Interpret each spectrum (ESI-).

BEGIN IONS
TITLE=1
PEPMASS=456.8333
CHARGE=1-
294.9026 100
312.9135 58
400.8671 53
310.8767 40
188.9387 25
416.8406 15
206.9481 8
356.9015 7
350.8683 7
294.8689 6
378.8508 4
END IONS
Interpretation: Likely inorganic or metal-containing ion. (p = 0.80). RT = 1108 s CE 35.

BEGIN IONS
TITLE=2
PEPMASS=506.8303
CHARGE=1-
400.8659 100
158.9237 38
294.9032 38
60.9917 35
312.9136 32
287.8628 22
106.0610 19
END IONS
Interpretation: Likely inorganic or metal-containing ion. (p = 0.80). RT = 1111 s CE 35.

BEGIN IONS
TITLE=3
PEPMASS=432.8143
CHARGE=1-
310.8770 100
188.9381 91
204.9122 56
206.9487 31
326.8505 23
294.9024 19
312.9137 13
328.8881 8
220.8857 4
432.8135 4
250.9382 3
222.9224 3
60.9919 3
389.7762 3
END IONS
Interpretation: Likely inorganic or metal-containing ion. (p = 0.80). RT = 1111 s CE 35.

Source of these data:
Organism or sample type: Mus musculus
MS platform: Thermo Q Exactive Orbitrap
Sample metadata: treatment: 13C-glucose infusion of dam for 3 hours; genotype: wild type dam; time: embryonic day 15; health: normal pregnancy (euglycemic); material: fetal brain; chromatography: HILIC; SeQuant ZIC-HILIC (150 x 2.1mm,5um)
Title: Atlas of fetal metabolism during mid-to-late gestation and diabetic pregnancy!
